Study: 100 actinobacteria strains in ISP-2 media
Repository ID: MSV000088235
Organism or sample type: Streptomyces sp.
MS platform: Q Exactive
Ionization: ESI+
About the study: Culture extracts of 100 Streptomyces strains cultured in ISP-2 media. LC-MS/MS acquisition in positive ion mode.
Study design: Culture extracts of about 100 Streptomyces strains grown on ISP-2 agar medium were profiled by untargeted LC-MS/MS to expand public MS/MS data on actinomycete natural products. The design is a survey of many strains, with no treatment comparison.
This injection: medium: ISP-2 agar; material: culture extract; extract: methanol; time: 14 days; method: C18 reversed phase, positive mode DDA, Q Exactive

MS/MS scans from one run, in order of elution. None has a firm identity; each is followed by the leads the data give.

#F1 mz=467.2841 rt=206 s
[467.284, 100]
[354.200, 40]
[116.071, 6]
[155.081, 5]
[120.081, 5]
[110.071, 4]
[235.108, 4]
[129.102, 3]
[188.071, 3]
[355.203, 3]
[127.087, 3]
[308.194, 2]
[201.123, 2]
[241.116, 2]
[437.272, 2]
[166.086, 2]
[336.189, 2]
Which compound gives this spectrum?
Tentative composition C21H40N4NaO6+. Confidence 0.51.
Fragment ions: 110.071 C5H8N3+; 116.071 C5H10NO2+; 120.081 C8H10N+; 127.087 C6H11N2O+; 155.081 C7H11N2O2+; 166.086 C9H12NO2+; 188.071 C11H10NO2+; 201.123 C9H17N2O3+; 235.108 C12H15N2O3+; 241.116 C9H18N2NaO4+; 308.194 C14H27N3NaO3+ (C7H13NO3 lost); 336.189 C15H27N3NaO4+ (C6H13NO2 lost); 354.200 C15H29N3NaO5+ (C6H11NO lost); 437.272 C20H38N4NaO5+ (CH2O lost); 467.284 precursor

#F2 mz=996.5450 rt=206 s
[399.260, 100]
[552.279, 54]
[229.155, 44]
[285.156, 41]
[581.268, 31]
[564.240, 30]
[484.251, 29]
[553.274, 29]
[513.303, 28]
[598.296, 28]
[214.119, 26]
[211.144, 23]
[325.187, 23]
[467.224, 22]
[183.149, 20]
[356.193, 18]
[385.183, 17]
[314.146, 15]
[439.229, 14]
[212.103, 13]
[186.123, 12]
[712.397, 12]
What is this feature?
No formula scored well. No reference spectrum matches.

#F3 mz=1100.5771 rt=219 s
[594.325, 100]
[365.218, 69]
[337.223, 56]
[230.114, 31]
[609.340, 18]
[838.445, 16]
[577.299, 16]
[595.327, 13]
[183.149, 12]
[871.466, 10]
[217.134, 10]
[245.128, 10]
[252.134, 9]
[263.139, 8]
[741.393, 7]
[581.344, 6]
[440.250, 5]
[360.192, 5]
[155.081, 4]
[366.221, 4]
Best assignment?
Composition C55H78N11O13+; not identified further. Likely class: Carboxylic acids and derivatives. Confidence 0.98.
Fragment ions: 155.081 C7H11N2O2+; 183.149 C10H19N2O+; 217.134 C13H17N2O+; 245.128 C14H17N2O2+; 252.134 C12H18N3O3+; 263.139 C14H19N2O3+

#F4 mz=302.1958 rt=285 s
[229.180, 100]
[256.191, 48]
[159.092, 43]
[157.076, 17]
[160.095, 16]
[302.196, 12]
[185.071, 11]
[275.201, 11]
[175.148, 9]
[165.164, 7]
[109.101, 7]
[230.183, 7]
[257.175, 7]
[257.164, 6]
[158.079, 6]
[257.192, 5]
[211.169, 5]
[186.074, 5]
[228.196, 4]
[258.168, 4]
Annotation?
Tentative composition C15H28NO5+. Confidence 0.66.
Fragment ions: 109.101 C8H13+ (C7H15NO5 lost); 165.164 C12H21+ (C3H7NO5 lost); 175.148 C13H19+ (C2H9NO5 lost); 211.169 C13H23O2+ (C2H5NO3 lost); 228.196 C13H26NO2+ (C2H2O3 lost); 229.180 C13H25O3+ (C2H3NO2 lost); 256.191 C14H26NO3+ (CH2O2 lost); 257.175 C14H25O4+ (CH3NO lost); 302.196 precursor

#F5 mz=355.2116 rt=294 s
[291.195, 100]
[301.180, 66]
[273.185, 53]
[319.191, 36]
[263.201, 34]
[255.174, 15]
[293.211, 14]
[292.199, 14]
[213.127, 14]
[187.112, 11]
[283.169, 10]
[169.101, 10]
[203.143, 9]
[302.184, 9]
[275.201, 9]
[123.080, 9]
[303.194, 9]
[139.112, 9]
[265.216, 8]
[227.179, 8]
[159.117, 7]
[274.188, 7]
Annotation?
Likely formula C19H30O6 ([M+H]+, ion C19H31O6+). Confidence 0.79.
Fragment ions: 123.080 C8H11O+; 139.112 C9H15O+; 159.117 C12H15+ (C7H16O6 lost); 169.101 C13H13+ (C6H18O6 lost); 187.112 C13H15O+ (C6H16O5 lost); 203.143 C14H19O+ (C5H12O5 lost); 227.179 C17H23+ (C2H8O6 lost); 255.174 C18H23O+ (CH8O5 lost); 263.201 C17H27O2+ (C2H4O4 lost); 265.216 C17H29O2+ (C2H2O4 lost); 273.185 C18H25O2+ (CH6O4 lost); 275.201 C18H27O2+ (CH4O4 lost); 283.169 C19H23O2+ (H8O4 lost); 291.195 C18H27O3+ (CH2O2 + H2O lost); 293.211 C18H29O3+ (CH2O3 lost); 301.180 C19H25O3+ (3 H2O lost); 319.191 C19H27O4+ (2 H2O lost)

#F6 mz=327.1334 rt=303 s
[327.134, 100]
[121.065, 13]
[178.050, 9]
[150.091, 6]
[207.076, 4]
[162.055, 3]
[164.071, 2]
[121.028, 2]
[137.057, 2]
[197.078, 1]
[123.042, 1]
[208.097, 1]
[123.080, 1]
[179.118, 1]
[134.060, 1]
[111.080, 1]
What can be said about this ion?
Likely formula C18H18N2O4 ([M+H]+, ion C18H19N2O4+). Confidence 0.86.
Fragment ions: 111.080 C7H11O+; 121.028 C7H5O2+; 121.065 C8H9O+; 123.080 C8H11O+; 134.060 C8H8NO+ (C10H11NO3 lost); 150.091 C9H12NO+ (C9H7NO3 lost); 162.055 C9H8NO2+ (C9H11NO2 lost); 164.071 C9H10NO2+ (C9H9NO2 lost); 178.050 C9H8NO3+ (C9H11NO lost); 179.118 C10H15N2O+ (C8H4O3 lost); 207.076 C10H11N2O3+ (C8H8O lost); 208.097 C11H14NO3+ (C7H5NO lost); 327.134 precursor

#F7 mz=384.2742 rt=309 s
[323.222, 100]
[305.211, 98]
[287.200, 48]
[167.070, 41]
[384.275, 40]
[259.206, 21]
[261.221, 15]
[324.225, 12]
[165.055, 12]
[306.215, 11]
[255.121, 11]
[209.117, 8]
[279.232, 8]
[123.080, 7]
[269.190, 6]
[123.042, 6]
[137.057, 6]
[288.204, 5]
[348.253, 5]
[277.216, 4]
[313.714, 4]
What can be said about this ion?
Tentative composition C21H38NO5+. Confidence 0.89.
Fragment ions: 123.080 C8H11O+; 165.055 C9H9O3+; 167.070 C9H11O3+; 209.117 C12H17O3+ (C9H21NO2 lost); 259.206 C18H27O+ (C3H11NO4 lost); 261.221 C18H29O+ (C3H9NO4 lost); 269.190 C19H25O+ (C2H13NO4 lost); 277.216 C18H29O2+ (C3H9NO3 lost); 279.232 C18H31O2+ (C3H7NO3 lost); 287.200 C19H27O2+ (C2H11NO3 lost); 305.211 C19H29O3+ (C2H9NO2 lost); 323.222 C19H31O4+ (C2H7NO lost); 348.253 C21H34NO3+ (2 H2O lost); 384.275 precursor

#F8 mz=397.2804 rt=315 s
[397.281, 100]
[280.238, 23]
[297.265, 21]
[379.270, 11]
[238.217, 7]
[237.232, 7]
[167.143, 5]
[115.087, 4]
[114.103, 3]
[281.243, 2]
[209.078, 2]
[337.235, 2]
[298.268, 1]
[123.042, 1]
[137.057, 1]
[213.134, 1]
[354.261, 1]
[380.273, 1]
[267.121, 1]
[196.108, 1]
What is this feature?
Likely formula C20H36N4O4 ([M+H]+, ion C20H37N4O4+). Confidence 0.85.
Fragment ions: 114.103 C5H12N3+; 115.087 C5H11N2O+; 167.143 C11H19O+; 196.108 C9H14N3O2+; 213.134 C9H17N4O2+ (C11H20O2 lost); 237.232 C15H29N2+ (C5H8N2O4 lost); 238.217 C15H28NO+ (C5H9N3O3 lost); 280.238 C16H30N3O+ (C4H7NO3 lost); 297.265 C16H33N4O+ (C4H4O3 lost); 379.270 C20H35N4O3+ (H2O lost); 397.281 precursor

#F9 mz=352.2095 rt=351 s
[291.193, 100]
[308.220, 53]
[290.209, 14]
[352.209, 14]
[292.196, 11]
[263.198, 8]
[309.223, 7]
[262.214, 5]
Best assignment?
Likely formula C17H31NO5 ([M+Na]+, ion C17H31NNaO5+). Confidence 0.88.
Fragment ions: 262.214 C15H29NNaO+ (C2H2O4 lost); 263.198 C15H28NaO2+ (C2H3NO3 lost); 290.209 C16H29NNaO2+ (CH2O3 lost); 291.193 C16H28NaO3+ (CH3NO2 lost); 308.220 C16H31NNaO3+ (CO2 lost); 352.209 precursor

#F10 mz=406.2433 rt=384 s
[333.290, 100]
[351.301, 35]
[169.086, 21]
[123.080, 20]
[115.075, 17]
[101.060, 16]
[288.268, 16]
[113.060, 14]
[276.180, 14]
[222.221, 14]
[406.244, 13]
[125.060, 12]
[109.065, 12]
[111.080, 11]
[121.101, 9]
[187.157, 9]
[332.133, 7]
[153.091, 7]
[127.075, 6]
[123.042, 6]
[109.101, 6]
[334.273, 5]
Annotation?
By mass alone: 121.101 C9H13+, 109.101 C8H13+. No formula scored well. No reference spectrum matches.

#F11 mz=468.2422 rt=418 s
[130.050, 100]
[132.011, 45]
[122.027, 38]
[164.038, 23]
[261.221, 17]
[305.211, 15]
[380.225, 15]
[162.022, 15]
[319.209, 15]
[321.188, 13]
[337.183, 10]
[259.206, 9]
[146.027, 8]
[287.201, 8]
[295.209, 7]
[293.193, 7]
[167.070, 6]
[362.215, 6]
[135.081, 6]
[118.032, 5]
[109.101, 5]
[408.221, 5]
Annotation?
Tentative composition C24H38NO6S+. Confidence 0.81.
Fragment ions: 109.101 C8H13+; 118.032 C4H8NOS+; 122.027 C3H8NO2S+; 130.050 C5H8NO3+; 132.011 C4H6NO2S+; 135.081 C9H11O+; 146.027 C5H8NO2S+; 162.022 C5H8NO3S+; 164.038 C5H10NO3S+; 167.070 C9H11O3+; 259.206 C18H27O+; 261.221 C18H29O+; 287.201 C19H27O2+ (C5H11NO4S lost); 293.193 C18H29OS+ (C6H9NO5 lost); 295.209 C18H31OS+ (C6H7NO5 lost); 305.211 C19H29O3+ (C5H9NO3S lost); 319.209 C20H31OS+ (C4H7NO5 lost); 321.188 C19H29O2S+ (C5H9NO4 lost); 337.183 C19H29O3S+ (C5H9NO3 lost); 362.215 C21H32NO2S+ (C3H6O4 lost); 380.225 C21H34NO3S+ (C3H4O3 lost); 408.221 C22H34NO4S+ (C2H4O2 lost)

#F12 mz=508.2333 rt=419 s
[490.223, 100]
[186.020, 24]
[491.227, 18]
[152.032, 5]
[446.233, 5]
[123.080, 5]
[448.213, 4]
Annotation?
Tentative composition C24H39NNaO7S+. This ion alone may not settle the call. Confidence 0.80.
Fragment ions: 123.080 C8H11O+; 152.032 C5H7NNaO3+; 446.233 C23H37NNaO4S+ (CH2O3 lost); 448.213 C22H35NNaO5S+ (C2H4O2 lost); 490.223 C24H37NNaO6S+ (H2O lost)

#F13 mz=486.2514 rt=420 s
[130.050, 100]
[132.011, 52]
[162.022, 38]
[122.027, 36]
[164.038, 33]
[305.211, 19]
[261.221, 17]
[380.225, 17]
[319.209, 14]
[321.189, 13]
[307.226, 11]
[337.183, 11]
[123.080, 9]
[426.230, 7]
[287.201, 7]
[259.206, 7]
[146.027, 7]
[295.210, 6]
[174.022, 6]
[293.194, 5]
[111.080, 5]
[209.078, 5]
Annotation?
Likely formula C24H39NO7S ([M+H]+, ion C24H40NO7S+). Likely class: Carboxylic acids and derivatives. Confidence 0.71.
Fragment ions: 111.080 C7H11O+; 122.027 C3H8NO2S+; 123.080 C8H11O+; 130.050 C5H8NO3+; 132.011 C4H6NO2S+; 146.027 C5H8NO2S+; 162.022 C5H8NO3S+; 164.038 C5H10NO3S+; 174.022 C6H8NO3S+; 259.206 C18H27O+; 261.221 C18H29O+; 287.201 C19H27O2+ (C5H13NO5S lost); 293.194 C18H29OS+ (C6H11NO6 lost); 305.211 C19H29O3+ (C5H11NO4S lost); 307.226 C19H31O3+ (C5H9NO4S lost); 319.209 C20H31OS+ (C4H9NO6 lost); 321.189 C19H29O2S+ (C5H11NO5 lost); 337.183 C19H29O3S+ (C5H11NO4 lost); 380.225 C21H34NO3S+ (C3H6O4 lost); 426.230 C22H36NO5S+ (C2H4O2 lost)

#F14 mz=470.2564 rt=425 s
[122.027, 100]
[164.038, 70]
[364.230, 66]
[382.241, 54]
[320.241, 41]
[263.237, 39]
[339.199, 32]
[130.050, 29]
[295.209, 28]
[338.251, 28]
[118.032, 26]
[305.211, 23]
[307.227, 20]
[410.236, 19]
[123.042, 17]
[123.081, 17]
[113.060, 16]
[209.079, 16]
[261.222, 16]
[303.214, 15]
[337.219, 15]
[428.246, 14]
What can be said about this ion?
Tentative composition C24H40NO6S+. Confidence 0.81.
Fragment ions: 113.060 C6H9O2+; 118.032 C4H8NOS+; 122.027 C3H8NO2S+; 123.081 C8H11O+; 130.050 C5H8NO3+; 164.038 C5H10NO3S+; 261.222 C18H29O+; 263.237 C18H31O+; 295.209 C18H31OS+ (C6H9NO5 lost); 303.214 C20H31S+ (C4H9NO6 lost); 305.211 C19H29O3+ (C5H11NO3S lost); 307.227 C19H31O3+ (C5H9NO3S lost); 320.241 C20H34NS+ (C4H6O6 lost); 337.219 C20H33O2S+ (C4H7NO4 lost); 338.251 C20H36NOS+ (C4H4O5 lost); 339.199 C19H31O3S+ (C5H9NO3 lost); 364.230 C21H34NO2S+ (C3H6O4 lost); 382.241 C21H36NO3S+ (C3H4O3 lost); 410.236 C22H36NO4S+ (C2H4O2 lost); 428.246 C22H38NO5S+ (C2H2O lost)

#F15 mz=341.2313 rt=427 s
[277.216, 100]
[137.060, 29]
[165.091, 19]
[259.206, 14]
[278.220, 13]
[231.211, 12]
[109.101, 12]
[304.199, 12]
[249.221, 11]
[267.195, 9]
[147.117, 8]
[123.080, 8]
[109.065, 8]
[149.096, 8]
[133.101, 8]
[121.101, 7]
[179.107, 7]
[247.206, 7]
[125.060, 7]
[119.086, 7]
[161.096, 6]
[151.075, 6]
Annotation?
Tentative composition C19H33O5+. Confidence 0.54.
Fragment ions: 109.065 C7H9O+; 109.101 C8H13+; 119.086 C9H11+; 121.101 C9H13+; 123.080 C8H11O+; 125.060 C7H9O2+; 133.101 C10H13+; 137.060 C8H9O2+; 147.117 C11H15+ (C8H18O5 lost); 149.096 C10H13O+ (C9H20O4 lost); 151.075 C9H11O2+ (C10H22O3 lost); 161.096 C11H13O+ (C8H20O4 lost); 165.091 C10H13O2+ (C9H20O3 lost); 179.107 C11H15O2+ (C8H18O3 lost); 231.211 C17H27+ (C2H6O5 lost); 247.206 C17H27O+ (C2H6O4 lost); 249.221 C17H29O+ (C2H4O4 lost); 259.206 C18H27O+ (CH6O4 lost); 267.195 C16H27O3+ (C3H6O2 lost); 277.216 C18H29O2+ (CH2O2 + H2O lost)

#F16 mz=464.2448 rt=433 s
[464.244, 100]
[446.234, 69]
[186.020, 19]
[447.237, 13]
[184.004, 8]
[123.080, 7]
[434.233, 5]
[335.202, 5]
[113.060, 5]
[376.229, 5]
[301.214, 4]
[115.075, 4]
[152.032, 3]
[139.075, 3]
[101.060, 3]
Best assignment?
Tentative composition C23H39NNaO5S+. This ion alone may not settle the call. Confidence 0.70.
Fragment ions: 101.060 C5H9O2+; 113.060 C6H9O2+; 115.075 C6H11O2+; 123.080 C8H11O+; 139.075 C8H11O2+; 152.032 C5H7NNaO3+; 184.004 C5H7NNaO3S+; 301.214 C18H30NaO2+ (C5H9NO3S lost); 335.202 C18H32NaO2S+ (C5H7NO3 lost); 434.233 C22H37NNaO4S+ (CH2O lost); 446.234 C23H37NNaO4S+ (H2O lost); 464.244 precursor

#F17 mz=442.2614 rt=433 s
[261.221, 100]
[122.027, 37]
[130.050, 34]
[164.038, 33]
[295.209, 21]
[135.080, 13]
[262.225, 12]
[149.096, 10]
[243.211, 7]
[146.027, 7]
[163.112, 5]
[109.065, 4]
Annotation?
Tentative composition C23H40NO5S+. Confidence 0.71.
Fragment ions: 109.065 C7H9O+; 122.027 C3H8NO2S+; 130.050 C5H8NO3+; 135.080 C9H11O+; 146.027 C5H8NO2S+; 149.096 C10H13O+; 163.112 C11H15O+; 164.038 C5H10NO3S+; 243.211 C18H27+ (C5H13NO5S lost); 261.221 C18H29O+ (C5H11NO4S lost); 295.209 C18H31OS+ (C5H9NO4 lost)

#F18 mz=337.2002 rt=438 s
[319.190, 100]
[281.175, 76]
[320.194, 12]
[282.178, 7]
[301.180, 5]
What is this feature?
Likely formula C19H28O5 ([M+H]+, ion C19H29O5+). This scan alone may not settle the call. Confidence 0.83.
Chance of each structure for C19H28O5 [M+H]+: CCC(=O)C1=C(O)C(O)(C(=O)CCC(C)C)C(CC=C(C)C)C1=O (0.18); not listed (0.82)
Fragment ions: 281.175 C16H25O4+ (C3H4O lost); 301.180 C19H25O3+ (2 H2O lost); 319.190 C19H27O4+ (H2O lost)

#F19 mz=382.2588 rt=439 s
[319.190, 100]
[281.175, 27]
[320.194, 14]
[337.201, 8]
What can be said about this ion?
Tentative composition C21H36NO5+. Confidence 0.55.
Fragment ions: 281.175 C16H25O4+ (C5H11NO lost); 319.190 C19H27O4+ (C2H9NO lost); 337.201 C19H29O5+ (C2H7N lost)

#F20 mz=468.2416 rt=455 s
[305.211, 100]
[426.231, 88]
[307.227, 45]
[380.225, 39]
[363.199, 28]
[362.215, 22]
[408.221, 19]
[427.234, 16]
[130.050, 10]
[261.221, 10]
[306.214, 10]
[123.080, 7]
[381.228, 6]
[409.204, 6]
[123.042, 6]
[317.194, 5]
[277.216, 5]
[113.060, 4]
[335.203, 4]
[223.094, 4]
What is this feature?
Tentative composition C24H38NO6S+. Confidence 0.81.
Fragment ions: 113.060 C6H9O2+; 123.080 C8H11O+; 130.050 C5H8NO3+; 261.221 C18H29O+; 277.216 C18H29O2+ (C6H9NO4S lost); 305.211 C19H29O3+ (C5H9NO3S lost); 307.227 C19H31O3+ (C5H7NO3S lost); 317.194 C20H29OS+ (C4H9NO5 lost); 335.203 C20H31O2S+ (C4H7NO4 lost); 362.215 C21H32NO2S+ (C3H6O4 lost); 363.199 C21H31O3S+ (C3H7NO3 lost); 380.225 C21H34NO3S+ (C3H4O3 lost); 408.221 C22H34NO4S+ (C2H4O2 lost); 409.204 C22H33O5S+ (C2H5NO lost); 426.231 C22H36NO5S+ (C2H2O lost)

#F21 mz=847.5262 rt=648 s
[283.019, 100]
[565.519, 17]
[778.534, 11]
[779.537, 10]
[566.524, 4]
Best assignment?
A weak lead: PI 33:0, C42H81O13P, [M+Na]+. Confidence 0.61.
Fragment ions: 283.019 C6H13NaO9P+
